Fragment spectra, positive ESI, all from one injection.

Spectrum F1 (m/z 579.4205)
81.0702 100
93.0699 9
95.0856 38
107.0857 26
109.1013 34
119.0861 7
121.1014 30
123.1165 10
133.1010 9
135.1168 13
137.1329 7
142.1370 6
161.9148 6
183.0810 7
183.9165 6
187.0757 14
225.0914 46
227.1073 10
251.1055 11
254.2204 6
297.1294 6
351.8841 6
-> Best ion formula, uncertain: C41H55O2+. Confidence 0.74. RT 405 s.
Peak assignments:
- 81.0702 C6H9+
- 93.0699 C7H9+
- 95.0856 C7H11+
- 107.0857 C8H11+
- 109.1013 C8H13+
- 119.0861 C9H11+
- 121.1014 C9H13+
- 123.1165 C9H15+
- 133.1010 C10H13+
- 135.1168 C10H15+
- 137.1329 C10H17+
- 183.0810 C13H11O+
- 187.0757 C12H11O2+
- 225.0914 C15H13O2+
- 227.1073 C15H15O2+

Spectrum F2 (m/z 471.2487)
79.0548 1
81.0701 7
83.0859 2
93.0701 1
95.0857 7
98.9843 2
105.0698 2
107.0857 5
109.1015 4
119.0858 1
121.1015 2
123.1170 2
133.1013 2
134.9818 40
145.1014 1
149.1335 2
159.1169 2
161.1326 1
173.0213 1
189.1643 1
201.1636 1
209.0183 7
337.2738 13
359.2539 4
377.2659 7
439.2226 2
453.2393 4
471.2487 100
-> [M+Na]+ of C22H41O7P; a weak lead is CCCCCC=CCC=CCCCCCCCC(=O)OCC(O)COP(=O)(O)OC or something close to it. Class: Glycerophospholipids. Confidence 0.52. RT 311 s.
Chance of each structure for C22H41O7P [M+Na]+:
- CCCCCC=CCC=CCCCCCCCC(=O)OCC(O)COP(=O)(O)OC (0.52)
- CCCCCC=CCC=CCCCCCCCC(=O)OC(CO)COP(=O)(O)OC (in silico) (0.06)
- something else (0.42)
Peak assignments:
- 81.0701 C6H9+
- 95.0857 C7H11+
- 105.0698 C8H9+
- 107.0857 C8H11+
- 109.1015 C8H13+
- 121.1015 C9H13+
- 123.1170 C9H15+
- 133.1013 C10H13+
- 134.9818 CH5NaO4P+
- 149.1335 C11H17+
- 209.0183 C4H11NaO6P+
- 337.2738 C21H37O3+
- 377.2659 C21H38NaO4+
- 439.2226 C21H37NaO6P+
- 453.2393 C22H39NaO6P+
- 471.2487 C22H41NaO7P+ precursor

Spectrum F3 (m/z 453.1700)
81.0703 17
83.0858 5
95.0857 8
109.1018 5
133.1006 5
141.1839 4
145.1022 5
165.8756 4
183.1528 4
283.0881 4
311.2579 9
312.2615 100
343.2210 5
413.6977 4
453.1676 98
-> Fragments with one fitting formula: 133.1006 C10H13+, 109.1018 C8H13+, 95.0857 C7H11+, 83.0858 C6H11+, 81.0703 C6H9+. RT 291 s.

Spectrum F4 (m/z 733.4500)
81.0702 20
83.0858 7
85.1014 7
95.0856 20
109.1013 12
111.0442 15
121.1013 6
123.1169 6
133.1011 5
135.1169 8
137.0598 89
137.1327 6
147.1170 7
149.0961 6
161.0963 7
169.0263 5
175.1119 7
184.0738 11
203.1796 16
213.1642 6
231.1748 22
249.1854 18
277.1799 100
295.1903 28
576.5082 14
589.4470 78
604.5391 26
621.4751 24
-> Fragments with one fitting formula: 149.0961 C10H13O+, 147.1170 C11H15+, 137.1327 C10H17+, 135.1169 C10H15+, 133.1011 C10H13+, 123.1169 C9H15+, 121.1013 C9H13+, 111.0442 C6H7O2+, 109.1013 C8H13+, 95.0856 C7H11+, 85.1014 C6H13+, 83.0858 C6H11+, 81.0702 C6H9+. Formula candidates: C39H66NaO11+ (91% of fragment height); C41H65O11+ (91% of fragment height). RT 334 s.

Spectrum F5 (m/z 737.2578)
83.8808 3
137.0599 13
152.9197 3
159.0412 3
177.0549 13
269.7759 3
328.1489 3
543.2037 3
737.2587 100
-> Tentatively COc1cc(C=CC(=O)OCC(Cc2ccc(O)c(OC)c2)C(COC(=O)C=Cc2ccc(O)c(OC)c2)Cc2ccc(O)c(OC)c2)ccc1O (C40H42O12, [M+Na]+). Confidence 0.60. RT 292 s.
Chance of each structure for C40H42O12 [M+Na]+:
- COc1cc(C=CC(=O)OCC(Cc2ccc(O)c(OC)c2)C(COC(=O)C=Cc2ccc(O)c(OC)c2)Cc2ccc(O)c(OC)c2)ccc1O (0.60)
- something else (0.40)
Peak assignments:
- 137.0599 C8H9O2+
- 159.0412 C8H8NaO2+
- 177.0549 C10H9O3+
- 543.2037 C32H31O8+
- 737.2587 C40H42NaO12+ precursor

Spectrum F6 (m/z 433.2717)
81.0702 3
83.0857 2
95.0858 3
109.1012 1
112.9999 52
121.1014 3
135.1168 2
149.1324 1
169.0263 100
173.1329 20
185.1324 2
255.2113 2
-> Best ion formula, uncertain: C22H42O6P+. This ion alone may not settle the call. Confidence 0.86. RT 323 s.
Peak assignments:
- 112.9999 CH6O4P+
- 169.0263 C4H10O5P+
- 173.1329 C13H17+

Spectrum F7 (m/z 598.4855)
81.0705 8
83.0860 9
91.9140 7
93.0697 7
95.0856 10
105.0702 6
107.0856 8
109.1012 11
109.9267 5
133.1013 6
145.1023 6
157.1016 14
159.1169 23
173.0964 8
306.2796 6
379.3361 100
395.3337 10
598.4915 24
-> Fragments with one fitting formula: 159.1169 C12H15+, 157.1016 C12H13+, 133.1013 C10H13+, 109.1012 C8H13+, 107.0856 C8H11+, 105.0702 C8H9+, 95.0856 C7H11+, 93.0697 C7H9+, 83.0860 C6H11+, 81.0705 C6H9+. Formula candidates: C38H64NO4+ (82% of fragment height). RT 447 s.

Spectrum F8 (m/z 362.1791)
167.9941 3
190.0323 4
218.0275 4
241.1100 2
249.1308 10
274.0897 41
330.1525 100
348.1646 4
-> Precursor loses CH4O to 330.1525. Formula candidates: C20H28NO3S+ (94% of fragment height). The first would be C20H27NO3S as [M+H]+. If C20H28NO3S+: fragments: 348.1646 C19H26NO3S+, 330.1525 C19H24NO2S+, 274.0897 C15H16NO2S+, 249.1308 C15H21OS+. RT 307 s.

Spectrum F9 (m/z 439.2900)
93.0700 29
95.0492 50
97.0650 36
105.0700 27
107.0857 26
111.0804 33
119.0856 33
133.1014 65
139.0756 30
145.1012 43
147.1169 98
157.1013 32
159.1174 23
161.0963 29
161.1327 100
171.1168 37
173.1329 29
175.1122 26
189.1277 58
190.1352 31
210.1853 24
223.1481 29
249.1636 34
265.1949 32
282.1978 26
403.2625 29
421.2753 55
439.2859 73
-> Fragments with one fitting formula: 173.1329 C13H17+, 171.1168 C13H15+, 161.1327 C12H17+, 159.1174 C12H15+, 157.1013 C12H13+, 147.1169 C11H15+, 145.1012 C11H13+, 133.1014 C10H13+, 119.0856 C9H11+, 111.0804 C7H11O+, 107.0857 C8H11+, 105.0700 C8H9+, 97.0650 C6H9O+, 95.0492 C6H7O+, 93.0700 C7H9+. Formula candidates: C21H43O9+ (81% of fragment height). RT 267 s.

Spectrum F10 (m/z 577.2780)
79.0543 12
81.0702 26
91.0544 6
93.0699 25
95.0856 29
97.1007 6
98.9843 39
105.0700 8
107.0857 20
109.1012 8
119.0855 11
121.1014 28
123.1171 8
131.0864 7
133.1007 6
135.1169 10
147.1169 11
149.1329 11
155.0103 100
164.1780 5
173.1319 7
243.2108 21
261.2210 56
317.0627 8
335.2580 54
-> Best ion formula, uncertain: C27H46O11P+. Confidence 0.78. RT 280 s.
Peak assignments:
- 79.0543 C6H7+
- 81.0702 C6H9+
- 91.0544 C7H7+
- 93.0699 C7H9+
- 95.0856 C7H11+
- 97.1007 C7H13+
- 98.9843 H4O4P+
- 105.0700 C8H9+
- 107.0857 C8H11+
- 109.1012 C8H13+
- 119.0855 C9H11+
- 121.1014 C9H13+
- 123.1171 C9H15+
- 131.0864 C10H11+
- 133.1007 C10H13+
- 135.1169 C10H15+
- 147.1169 C11H15+
- 149.1329 C11H17+
- 155.0103 C3H8O5P+
- 173.1319 C13H17+
- 243.2108 C18H27+
- 261.2210 C18H29O+
- 317.0627 C9H18O10P+
- 335.2580 C21H35O3+

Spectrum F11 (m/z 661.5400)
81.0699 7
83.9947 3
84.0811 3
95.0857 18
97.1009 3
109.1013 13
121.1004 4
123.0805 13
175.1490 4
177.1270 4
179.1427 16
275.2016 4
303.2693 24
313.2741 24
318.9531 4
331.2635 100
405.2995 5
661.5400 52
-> Formula candidates: C41H73O6+ (86% of fragment height). The first would be C41H72O6 as [M+H]+. If C41H73O6+: fragments: 405.2995 C25H41O4+, 331.2635 C22H35O2+, 313.2741 C19H37O3+, 303.2693 C21H35O+, 179.1427 C12H19O+, 177.1270 C12H17O+, 123.0805 C8H11O+, 121.1004 C9H13+, 109.1013 C8H13+, 95.0857 C7H11+, 81.0699 C6H9+. RT 420 s.

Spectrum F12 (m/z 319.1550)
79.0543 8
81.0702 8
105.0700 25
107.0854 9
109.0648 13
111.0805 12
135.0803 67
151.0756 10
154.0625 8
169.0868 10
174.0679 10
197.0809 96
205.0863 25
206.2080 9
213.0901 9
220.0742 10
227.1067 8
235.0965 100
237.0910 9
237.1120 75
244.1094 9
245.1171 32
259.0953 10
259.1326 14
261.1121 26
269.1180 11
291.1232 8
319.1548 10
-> Likely formula C18H22O5 ([M+H]+, ion C18H23O5+). Confidence 0.74. RT 273 s.
Peak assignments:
- 79.0543 C6H7+
- 81.0702 C6H9+
- 105.0700 C8H9+
- 107.0854 C8H11+
- 109.0648 C7H9O+
- 111.0805 C7H11O+
- 135.0803 C9H11O+
- 151.0756 C9H11O2+
- 169.0868 C9H13O3+
- 174.0679 C11H10O2+•
- 197.0809 C10H13O4+
- 205.0863 C12H13O3+
- 227.1067 C15H15O2+
- 235.0965 C13H15O4+
- 237.0910 C16H13O2+
- 237.1120 C13H17O4+
- 245.1171 C15H17O3+
- 259.1326 C16H19O3+
- 261.1121 C15H17O4+
- 269.1180 C17H17O3+
- 291.1232 C16H19O5+
- 319.1548 C18H23O5+ precursor

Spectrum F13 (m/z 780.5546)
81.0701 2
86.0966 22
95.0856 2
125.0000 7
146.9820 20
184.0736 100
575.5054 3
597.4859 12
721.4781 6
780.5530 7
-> Likely the lipid PC 36:5 (C44H78NO8P, [M+H]+). Confidence 0.82. RT 462 s.
Peak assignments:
- 86.0966 C5H12N+
- 125.0000 C2H6O4P+
- 184.0736 C5H15NO4P+
- 721.4781 C41H70O8P+
- 780.5530 C44H79NO8P+ precursor

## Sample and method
Sample origin: Cucumis melo
MS platform: q-exactive
Treatment: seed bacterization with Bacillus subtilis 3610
Material: root
Time: 45 days plant
Dataset: Bacterized plants 2 - control and 3610
Keywords: Bacillus, melon
MassIVE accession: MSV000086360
